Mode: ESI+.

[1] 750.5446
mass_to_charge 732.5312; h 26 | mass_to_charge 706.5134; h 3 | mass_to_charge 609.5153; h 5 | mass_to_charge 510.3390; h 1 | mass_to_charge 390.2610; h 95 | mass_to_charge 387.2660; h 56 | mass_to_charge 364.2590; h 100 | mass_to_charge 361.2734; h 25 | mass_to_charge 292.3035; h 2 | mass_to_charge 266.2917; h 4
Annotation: Tentative composition C43H77NO7P+. It comes off at 1220 s.

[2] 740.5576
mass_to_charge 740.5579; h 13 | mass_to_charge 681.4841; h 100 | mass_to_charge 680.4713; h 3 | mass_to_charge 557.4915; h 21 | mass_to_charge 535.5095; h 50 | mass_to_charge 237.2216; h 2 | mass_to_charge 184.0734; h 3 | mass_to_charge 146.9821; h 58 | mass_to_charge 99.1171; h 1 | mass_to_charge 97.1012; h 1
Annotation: A weak lead: PC O-32:1, C40H80NO7P, [M+Na]+. It comes off at 1204 s.
Fragment ions: 740.5579 precursor; 681.4841 C37H71NaO7P+; 557.4915 C35H66NaO3+; 535.5095 C35H67O3+; 146.9821 C2H5NaO4P+

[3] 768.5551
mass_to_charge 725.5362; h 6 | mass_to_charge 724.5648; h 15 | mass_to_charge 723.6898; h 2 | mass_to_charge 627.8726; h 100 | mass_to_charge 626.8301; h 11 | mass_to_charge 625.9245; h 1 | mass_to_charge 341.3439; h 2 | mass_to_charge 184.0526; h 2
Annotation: Tentative composition C43H79NO8P+. Much of the strong signal is not assigned to this ion. It comes off at 1268 s.

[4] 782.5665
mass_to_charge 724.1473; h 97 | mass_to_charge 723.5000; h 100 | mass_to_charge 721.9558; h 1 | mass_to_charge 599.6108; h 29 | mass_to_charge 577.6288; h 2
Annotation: Tentative composition C42H82NNaO8P+. It comes off at 1239 s.

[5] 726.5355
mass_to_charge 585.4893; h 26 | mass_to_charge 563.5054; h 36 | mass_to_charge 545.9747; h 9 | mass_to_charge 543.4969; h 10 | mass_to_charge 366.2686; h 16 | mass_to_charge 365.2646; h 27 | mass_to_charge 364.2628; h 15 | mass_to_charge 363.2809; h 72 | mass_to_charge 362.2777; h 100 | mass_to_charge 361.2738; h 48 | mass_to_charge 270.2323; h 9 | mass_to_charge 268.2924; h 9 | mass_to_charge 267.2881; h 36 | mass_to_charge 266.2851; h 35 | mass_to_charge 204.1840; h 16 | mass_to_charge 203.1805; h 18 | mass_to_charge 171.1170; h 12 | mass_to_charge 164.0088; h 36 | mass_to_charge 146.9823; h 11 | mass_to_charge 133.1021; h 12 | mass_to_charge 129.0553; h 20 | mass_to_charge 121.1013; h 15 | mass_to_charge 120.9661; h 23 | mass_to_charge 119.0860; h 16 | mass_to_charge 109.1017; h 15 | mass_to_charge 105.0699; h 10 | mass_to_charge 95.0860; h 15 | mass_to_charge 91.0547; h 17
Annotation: Tentative composition C41H75NO7P+. Likely class: Glycerophospholipids. The selected precursor is its M+2 isotope peak. It comes off at 1218 s.

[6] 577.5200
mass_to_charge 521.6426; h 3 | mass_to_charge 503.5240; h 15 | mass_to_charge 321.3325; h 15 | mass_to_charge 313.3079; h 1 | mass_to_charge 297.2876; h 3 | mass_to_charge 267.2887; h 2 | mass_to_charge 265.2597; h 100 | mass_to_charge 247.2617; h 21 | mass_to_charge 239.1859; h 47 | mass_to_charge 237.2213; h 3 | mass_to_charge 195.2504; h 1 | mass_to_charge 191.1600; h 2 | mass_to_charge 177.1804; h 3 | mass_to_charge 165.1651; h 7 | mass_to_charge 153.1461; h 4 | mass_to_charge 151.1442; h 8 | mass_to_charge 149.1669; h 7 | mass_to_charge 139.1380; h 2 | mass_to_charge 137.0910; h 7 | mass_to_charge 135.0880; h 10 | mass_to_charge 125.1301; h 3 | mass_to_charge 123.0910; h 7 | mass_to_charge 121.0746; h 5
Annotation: Tentative composition C37H69O4+. A better scan would help confirm this. Much of the strong signal is not assigned to this ion. It comes off at 1258 s.

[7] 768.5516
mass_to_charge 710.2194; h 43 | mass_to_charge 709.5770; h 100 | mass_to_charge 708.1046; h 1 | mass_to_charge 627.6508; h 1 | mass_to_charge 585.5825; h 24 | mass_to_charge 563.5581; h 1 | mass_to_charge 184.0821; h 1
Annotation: Tentative composition C41H80NNaO8P+. A better scan would help confirm this. It comes off at 1179 s.

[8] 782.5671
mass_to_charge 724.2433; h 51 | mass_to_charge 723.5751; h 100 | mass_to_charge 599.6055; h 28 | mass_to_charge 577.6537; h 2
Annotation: Tentative composition C42H82NNaO8P+. A better scan would help confirm this. It comes off at 1229 s.

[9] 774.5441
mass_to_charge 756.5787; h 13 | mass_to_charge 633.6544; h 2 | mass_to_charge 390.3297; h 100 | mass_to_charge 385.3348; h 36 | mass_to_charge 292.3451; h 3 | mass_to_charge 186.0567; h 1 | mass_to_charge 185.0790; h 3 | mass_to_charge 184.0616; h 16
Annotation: A weak lead: PE 40:6, C45H78NO8P, [M+H-H2O]+. It comes off at 1194 s.
Fragment ions: 385.3348 C26H43NO+•; 184.0616 C8H10NO4+

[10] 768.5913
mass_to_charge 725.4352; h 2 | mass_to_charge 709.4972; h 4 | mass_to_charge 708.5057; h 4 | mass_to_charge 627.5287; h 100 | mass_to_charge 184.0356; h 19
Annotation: Tentative composition C44H83NO7P+. Likely class: Glycerophospholipids. It comes off at 1216 s.

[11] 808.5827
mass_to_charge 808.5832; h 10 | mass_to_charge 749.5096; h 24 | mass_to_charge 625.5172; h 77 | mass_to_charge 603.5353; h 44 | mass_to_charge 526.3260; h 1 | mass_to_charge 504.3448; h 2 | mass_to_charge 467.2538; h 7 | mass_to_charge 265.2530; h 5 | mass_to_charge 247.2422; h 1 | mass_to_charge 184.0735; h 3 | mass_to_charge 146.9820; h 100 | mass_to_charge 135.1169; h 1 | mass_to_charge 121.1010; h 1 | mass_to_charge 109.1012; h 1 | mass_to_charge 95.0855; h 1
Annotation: Composition C44H84NNaO8P+; not identified further. Likely class: Glycerophospholipids. It comes off at 1250 s.
Fragment ions: 808.5832 precursor; 749.5096 C41H75NaO8P+; 467.2538 C23H41NaO6P+; 265.2530 C18H33O+; 146.9820 C2H5NaO4P+

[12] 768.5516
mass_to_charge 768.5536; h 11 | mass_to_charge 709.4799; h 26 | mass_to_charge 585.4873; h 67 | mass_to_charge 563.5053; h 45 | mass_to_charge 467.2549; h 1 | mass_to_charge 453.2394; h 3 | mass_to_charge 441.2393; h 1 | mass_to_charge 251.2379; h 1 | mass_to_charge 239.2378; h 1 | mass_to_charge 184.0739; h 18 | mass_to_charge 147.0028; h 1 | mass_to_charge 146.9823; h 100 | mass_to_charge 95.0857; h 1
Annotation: C41H80NNaO8P+; most likely C41H80NO8P as [M+Na]+. No structure assigned. Likely class: Glycerophospholipids. It comes off at 1178 s.
Fragment ions: 768.5536 precursor; 709.4799 C38H71NaO8P+; 563.5053 C36H67O4+; 146.9823 C2H5NaO4P+

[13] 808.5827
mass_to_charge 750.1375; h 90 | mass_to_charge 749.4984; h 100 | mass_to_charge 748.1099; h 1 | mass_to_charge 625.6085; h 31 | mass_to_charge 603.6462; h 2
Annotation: Composition C44H84NNaO8P+; not identified further. A better scan would help confirm this. It comes off at 1250 s.

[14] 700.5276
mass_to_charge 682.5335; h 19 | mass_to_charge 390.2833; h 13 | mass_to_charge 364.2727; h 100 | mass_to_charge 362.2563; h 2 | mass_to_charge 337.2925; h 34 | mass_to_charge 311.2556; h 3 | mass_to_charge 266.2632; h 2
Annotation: Composition C39H75NO7P+; not identified further. A better scan would help confirm this. It comes off at 1240 s.

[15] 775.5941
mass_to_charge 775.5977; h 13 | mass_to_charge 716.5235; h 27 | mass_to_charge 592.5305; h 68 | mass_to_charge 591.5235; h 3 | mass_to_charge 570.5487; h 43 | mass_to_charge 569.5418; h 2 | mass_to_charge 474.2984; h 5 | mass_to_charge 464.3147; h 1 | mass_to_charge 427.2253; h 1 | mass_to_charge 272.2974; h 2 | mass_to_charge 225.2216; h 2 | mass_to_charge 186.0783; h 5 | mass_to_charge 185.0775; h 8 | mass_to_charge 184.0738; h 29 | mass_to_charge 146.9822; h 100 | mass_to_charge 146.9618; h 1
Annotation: Tentative composition C42H84N2O8P+. A better scan would help confirm this. It comes off at 1180 s.
Fragment ions: 775.5977 precursor; 716.5235 C39H75NO8P+; 592.5305 C37H70NO4+; 474.2984 C24H45NO6P+; 184.0738 C5H15NO4P+

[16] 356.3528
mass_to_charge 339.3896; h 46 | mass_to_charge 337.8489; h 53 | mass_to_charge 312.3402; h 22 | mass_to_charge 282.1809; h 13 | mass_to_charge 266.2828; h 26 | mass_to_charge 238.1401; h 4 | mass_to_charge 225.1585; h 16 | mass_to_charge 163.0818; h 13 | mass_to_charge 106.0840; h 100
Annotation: Tentative composition C22H46NO2+. Much of the strong signal is not assigned to this ion. It comes off at 1202 s.

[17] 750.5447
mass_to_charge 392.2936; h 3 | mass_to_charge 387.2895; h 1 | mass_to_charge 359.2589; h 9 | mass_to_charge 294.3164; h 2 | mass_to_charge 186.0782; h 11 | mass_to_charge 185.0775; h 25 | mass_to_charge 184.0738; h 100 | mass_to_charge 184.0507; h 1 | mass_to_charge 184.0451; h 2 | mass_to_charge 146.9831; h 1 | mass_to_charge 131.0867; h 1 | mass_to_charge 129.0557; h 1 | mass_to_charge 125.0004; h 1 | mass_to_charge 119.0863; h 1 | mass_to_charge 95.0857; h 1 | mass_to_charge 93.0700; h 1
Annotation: Tentative composition C43H77NO7P+. Likely class: Glycerophospholipids. It comes off at 1259 s.
Fragment ions: 359.2589 C23H35O3+; 184.0738 C5H15NO4P+

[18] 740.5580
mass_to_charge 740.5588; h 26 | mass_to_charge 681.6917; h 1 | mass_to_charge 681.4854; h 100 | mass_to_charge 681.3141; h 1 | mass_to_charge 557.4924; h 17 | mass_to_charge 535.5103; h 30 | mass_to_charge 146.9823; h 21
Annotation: A weak lead: PC O-32:1, C40H80NO7P, [M+Na]+. It comes off at 1213 s.
Fragment ions: 740.5588 precursor; 681.4854 C37H71NaO7P+; 535.5103 C35H67O3+; 146.9823 C2H5NaO4P+

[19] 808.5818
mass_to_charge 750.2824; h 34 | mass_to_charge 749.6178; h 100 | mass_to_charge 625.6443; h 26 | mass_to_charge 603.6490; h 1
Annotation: Tentative composition C44H84NNaO8P+. A better scan would help confirm this. It comes off at 1241 s.

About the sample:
Sample origin: Homo sapiens
Acquired on: LTQ Orbitrap Velos
Material: cells
Strain: HEK293T
Treatment: viral protein orf10 plasmid
Time: 48 h
Project: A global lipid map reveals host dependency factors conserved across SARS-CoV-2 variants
